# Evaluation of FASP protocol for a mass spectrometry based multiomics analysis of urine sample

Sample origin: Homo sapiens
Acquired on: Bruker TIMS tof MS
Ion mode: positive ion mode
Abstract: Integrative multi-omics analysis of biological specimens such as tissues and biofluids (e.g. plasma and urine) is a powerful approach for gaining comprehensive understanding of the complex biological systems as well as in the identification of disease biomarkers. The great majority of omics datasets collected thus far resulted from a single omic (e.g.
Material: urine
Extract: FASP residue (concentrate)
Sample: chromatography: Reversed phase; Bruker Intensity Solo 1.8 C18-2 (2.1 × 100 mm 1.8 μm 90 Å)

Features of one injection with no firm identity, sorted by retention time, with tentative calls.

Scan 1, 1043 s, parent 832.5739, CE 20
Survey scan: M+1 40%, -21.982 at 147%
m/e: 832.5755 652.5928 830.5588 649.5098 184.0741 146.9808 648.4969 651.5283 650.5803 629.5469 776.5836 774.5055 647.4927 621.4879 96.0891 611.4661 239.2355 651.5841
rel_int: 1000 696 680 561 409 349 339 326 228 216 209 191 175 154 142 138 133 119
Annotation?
Tentative composition C46H84NNaO8P+. This scan alone may not settle the call.

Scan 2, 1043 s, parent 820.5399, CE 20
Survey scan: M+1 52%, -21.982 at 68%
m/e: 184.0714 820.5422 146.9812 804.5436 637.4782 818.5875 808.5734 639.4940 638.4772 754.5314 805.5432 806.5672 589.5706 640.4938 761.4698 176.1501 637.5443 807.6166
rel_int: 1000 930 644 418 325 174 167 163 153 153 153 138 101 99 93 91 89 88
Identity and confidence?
Tentatively the lipid PC 38:7;O (C46H78NO9P, [M+H]+).

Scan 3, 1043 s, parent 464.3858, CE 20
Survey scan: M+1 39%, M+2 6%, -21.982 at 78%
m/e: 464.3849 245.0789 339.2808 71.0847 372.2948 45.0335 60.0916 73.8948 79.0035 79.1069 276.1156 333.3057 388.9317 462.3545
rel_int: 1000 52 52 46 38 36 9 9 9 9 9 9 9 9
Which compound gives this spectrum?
By mass alone: 71.0847 C5H11+, 45.0335 C2H5O+.

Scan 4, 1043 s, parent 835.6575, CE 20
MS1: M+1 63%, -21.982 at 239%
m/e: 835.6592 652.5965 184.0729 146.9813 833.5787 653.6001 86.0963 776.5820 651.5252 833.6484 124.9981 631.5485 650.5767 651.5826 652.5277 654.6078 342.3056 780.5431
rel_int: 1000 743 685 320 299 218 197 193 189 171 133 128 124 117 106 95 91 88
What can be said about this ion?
Tentative composition C47H93N2NaO6P+. This scan alone may not settle the call. Estimated probability 0.87.
Peak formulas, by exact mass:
  86.0963 C5H12N+
  146.9813 C2H5NaO4P+
  631.5485 C36H76N2O4P+
  652.5277 C38H73N2O4P+•
  835.6592 C47H93N2NaO6P+ precursor

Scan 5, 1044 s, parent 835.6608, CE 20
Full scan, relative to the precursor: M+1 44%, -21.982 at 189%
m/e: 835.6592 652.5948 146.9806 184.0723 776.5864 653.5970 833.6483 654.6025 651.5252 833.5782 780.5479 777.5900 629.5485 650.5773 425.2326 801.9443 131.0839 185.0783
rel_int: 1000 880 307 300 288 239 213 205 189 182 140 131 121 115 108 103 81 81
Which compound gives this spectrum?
Tentative composition C47H93N2NaO6P+. This scan alone may not settle the call. Estimated probability 0.87.
Peak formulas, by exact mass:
  131.0839 C10H11+
  146.9806 C2H5NaO4P+
  652.5948 C42H79NNaO2+
  776.5864 C44H84NNaO6P+
  835.6592 C47H93N2NaO6P+ precursor

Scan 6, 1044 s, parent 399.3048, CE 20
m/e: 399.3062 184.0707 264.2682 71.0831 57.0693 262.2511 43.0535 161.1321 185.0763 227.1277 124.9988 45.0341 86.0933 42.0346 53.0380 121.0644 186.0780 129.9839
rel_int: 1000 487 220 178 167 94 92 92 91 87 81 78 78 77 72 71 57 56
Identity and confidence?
By mass alone: 121.0644 C8H9O+, 57.0693 C4H9+, 53.0380 C4H5+, 43.0535 C3H7+. The spectrum may be mixed.

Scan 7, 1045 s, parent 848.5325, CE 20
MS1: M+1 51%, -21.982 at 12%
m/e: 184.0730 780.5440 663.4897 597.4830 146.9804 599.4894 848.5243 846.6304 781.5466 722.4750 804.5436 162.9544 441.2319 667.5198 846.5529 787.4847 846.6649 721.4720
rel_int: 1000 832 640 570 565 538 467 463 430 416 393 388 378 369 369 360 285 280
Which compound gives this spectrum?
Precursor loses CO2 to 804.5436.

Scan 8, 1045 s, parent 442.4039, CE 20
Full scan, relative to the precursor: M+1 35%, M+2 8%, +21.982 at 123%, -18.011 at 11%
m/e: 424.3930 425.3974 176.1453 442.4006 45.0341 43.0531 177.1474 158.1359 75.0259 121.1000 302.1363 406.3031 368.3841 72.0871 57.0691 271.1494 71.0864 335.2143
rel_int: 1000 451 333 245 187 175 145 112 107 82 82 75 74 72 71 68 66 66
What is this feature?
By mass alone: 121.1000 C9H13+, 57.0691 C4H9+.

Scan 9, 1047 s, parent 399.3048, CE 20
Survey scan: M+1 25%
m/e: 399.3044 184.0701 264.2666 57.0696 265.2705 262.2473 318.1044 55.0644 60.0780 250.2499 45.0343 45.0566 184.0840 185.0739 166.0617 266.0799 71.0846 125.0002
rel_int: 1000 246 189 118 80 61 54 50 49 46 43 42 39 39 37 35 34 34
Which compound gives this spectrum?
By mass alone: 71.0846 C5H11+, 57.0696 C4H9+.

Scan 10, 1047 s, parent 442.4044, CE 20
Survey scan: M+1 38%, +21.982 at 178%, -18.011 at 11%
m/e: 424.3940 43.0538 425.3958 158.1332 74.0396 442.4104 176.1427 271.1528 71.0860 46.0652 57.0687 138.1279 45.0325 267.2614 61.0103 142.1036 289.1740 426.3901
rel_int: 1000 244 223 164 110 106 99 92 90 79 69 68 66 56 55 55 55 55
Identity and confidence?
Precursor loses H2O to 424.3940. By mass alone: 46.0652 C2H8N+, 43.0538 C3H7+.

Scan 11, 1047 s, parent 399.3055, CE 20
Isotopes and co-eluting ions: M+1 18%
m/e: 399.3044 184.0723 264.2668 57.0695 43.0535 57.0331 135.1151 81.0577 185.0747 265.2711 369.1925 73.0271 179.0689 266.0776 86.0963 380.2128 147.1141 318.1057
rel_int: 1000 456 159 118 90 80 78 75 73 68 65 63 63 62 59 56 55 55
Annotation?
By mass alone: 86.0963 C5H12N+, 57.0695 C4H9+, 57.0331 C3H5O+, 43.0535 C3H7+. Ranked ion formulas (unconfirmed): C22H40N4NaO+ (score 0.08, explains 60%).

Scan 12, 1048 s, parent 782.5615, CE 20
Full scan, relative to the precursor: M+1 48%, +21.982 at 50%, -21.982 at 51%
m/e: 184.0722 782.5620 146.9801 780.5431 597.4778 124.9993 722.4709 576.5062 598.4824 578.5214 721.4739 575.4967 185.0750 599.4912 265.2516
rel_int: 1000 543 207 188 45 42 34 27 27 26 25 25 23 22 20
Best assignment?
Tentative composition C44H81NO8P+. Class: Glycerophospholipids. Estimated probability 0.70.
Peak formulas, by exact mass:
  124.9993 C2H6O4P+
  184.0722 C5H15NO4P+
  782.5620 C44H81NO8P+ precursor

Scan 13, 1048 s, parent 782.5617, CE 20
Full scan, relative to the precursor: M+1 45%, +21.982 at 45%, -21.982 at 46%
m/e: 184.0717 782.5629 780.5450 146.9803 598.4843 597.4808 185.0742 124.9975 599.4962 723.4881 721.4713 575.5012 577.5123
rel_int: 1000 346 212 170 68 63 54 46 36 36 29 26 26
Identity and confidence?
Tentative composition C44H81NO8P+. Class: Glycerophospholipids. Estimated probability 0.70.
Peak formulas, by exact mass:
  184.0717 C5H15NO4P+
  597.4808 C32H70O7P+
  782.5629 C44H81NO8P+ precursor

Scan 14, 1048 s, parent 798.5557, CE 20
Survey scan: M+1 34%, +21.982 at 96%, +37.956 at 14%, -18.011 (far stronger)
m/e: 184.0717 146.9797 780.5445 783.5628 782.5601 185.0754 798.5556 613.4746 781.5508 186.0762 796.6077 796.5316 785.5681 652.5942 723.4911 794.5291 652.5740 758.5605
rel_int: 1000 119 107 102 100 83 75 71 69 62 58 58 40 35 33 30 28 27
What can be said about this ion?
Tentatively the lipid PC 36:4;O (C44H80NO9P, [M+H]+). This scan alone may not settle the call. Estimated probability 0.69.
Peak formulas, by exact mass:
  146.9797 C3HNO6+•
  184.0717 C5H15NO4P+
  613.4746 C32H70O8P+
  798.5556 C44H81NO9P+ precursor

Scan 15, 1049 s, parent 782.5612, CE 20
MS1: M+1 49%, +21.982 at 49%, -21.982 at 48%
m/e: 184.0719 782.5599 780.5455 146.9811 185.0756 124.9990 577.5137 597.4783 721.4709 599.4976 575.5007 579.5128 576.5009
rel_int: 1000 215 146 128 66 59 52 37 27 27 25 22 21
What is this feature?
Tentative composition C44H81NO8P+. Class: Glycerophospholipids. Estimated probability 0.70.
Peak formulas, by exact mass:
  124.9990 C2H6O4P+
  184.0719 C5H15NO4P+
  577.5137 C37H69O4+
  782.5599 C44H81NO8P+ precursor

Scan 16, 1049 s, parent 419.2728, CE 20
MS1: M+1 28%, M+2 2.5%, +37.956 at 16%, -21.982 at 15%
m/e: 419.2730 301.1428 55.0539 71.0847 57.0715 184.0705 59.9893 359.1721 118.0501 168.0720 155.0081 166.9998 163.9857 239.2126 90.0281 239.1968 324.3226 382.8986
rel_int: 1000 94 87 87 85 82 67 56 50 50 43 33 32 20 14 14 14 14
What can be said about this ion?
Precursor loses C6H12O6 to 239.2126. By mass alone: 71.0847 C5H11+, 55.0539 C4H7+.

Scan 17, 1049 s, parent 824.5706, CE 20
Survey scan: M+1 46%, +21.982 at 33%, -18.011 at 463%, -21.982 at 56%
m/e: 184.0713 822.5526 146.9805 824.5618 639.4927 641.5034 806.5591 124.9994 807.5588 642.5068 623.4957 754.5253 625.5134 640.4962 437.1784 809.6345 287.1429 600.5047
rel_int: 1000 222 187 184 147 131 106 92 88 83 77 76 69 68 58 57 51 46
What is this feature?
Likely the lipid PC 38:5;O (C46H82NO9P, [M+H]+). Estimated probability 0.74.
Peak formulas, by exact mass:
  124.9994 C2H6O4P+
  184.0713 C5H15NO4P+
  623.4957 C34H72O7P+

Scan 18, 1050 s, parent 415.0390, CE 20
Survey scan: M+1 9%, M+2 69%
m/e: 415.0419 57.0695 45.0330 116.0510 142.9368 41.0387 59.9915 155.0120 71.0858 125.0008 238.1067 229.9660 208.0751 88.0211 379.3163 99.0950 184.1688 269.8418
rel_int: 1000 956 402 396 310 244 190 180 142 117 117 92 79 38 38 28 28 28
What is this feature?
By mass alone: 57.0695 C4H9+, 45.0330 C2H5O+, 41.0387 C3H5+.

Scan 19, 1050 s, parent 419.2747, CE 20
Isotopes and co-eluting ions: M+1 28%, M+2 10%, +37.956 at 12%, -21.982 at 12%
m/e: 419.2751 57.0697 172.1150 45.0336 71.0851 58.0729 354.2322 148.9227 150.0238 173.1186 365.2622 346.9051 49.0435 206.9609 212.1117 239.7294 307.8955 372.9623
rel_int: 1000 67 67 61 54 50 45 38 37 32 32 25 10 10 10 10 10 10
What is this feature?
By mass alone: 71.0851 C5H11+, 57.0697 C4H9+, 45.0336 C2H5O+.

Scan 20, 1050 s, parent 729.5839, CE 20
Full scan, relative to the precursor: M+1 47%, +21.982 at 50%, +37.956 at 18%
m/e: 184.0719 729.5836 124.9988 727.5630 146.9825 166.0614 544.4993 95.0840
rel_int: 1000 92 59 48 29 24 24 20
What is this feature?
Likely formula C41H81N2O6P ([M+H]+, ion C41H82N2O6P+). Class: Sphingolipids. Estimated probability 0.98.
Peak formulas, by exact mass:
  124.9988 C2H6O4P+
  184.0719 C5H15NO4P+
  729.5836 C41H82N2O6P+ precursor

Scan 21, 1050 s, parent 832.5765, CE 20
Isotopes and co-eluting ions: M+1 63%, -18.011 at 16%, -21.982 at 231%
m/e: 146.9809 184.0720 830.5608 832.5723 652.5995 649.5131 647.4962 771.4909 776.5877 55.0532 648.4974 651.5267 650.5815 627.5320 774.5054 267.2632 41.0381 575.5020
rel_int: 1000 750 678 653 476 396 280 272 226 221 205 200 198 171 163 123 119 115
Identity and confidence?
Tentatively the lipid PC O-38:5;O (C46H84NO8P, [M+Na]+). This scan alone may not settle the call. Estimated probability 0.69.
Peak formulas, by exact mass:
  41.0381 C3H5+
  55.0532 C4H7+
  146.9809 C2H5NaO4P+
  652.5995 C44H78NO2+
  832.5723 C46H84NNaO8P+ precursor

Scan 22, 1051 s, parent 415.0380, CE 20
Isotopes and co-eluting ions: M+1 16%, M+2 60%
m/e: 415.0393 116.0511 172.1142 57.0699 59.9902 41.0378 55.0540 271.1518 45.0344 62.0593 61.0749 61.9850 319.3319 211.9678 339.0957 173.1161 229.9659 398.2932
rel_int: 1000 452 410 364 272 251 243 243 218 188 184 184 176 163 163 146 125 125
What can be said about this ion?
By mass alone: 62.0593 C2H8NO+, 57.0699 C4H9+, 55.0540 C4H7+, 41.0378 C3H5+.

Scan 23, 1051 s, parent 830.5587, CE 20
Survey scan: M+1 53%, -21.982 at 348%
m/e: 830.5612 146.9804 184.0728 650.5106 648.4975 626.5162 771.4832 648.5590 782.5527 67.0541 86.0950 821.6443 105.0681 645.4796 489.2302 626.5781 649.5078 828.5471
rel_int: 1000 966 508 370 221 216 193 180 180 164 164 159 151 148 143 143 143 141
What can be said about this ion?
Tentatively the lipid PC O-38:6;O (C46H82NO8P, [M+Na]+). This scan alone may not settle the call. Estimated probability 0.69.
Peak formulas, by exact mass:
  67.0541 C5H7+
  86.0950 C5H12N+
  146.9804 C2H5NaO4P+
  626.5781 C40H77NNaO2+
  650.5106 C42H68NO4+
  830.5612 C46H82NNaO8P+ precursor

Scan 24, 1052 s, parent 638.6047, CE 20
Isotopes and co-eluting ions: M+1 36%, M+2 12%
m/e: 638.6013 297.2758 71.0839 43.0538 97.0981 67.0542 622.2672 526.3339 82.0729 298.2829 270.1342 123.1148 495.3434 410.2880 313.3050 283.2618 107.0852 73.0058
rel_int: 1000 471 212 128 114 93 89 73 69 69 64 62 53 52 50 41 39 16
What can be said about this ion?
By mass alone: 107.0852 C8H11+, 67.0542 C5H7+, 43.0538 C3H7+.

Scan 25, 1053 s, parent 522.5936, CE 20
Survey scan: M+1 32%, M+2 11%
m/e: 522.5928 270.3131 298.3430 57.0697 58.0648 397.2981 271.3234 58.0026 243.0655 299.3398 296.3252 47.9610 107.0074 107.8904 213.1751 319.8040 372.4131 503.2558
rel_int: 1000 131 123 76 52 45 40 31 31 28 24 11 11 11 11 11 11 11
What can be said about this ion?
Tentative composition C36H76N+. This scan alone may not settle the call.
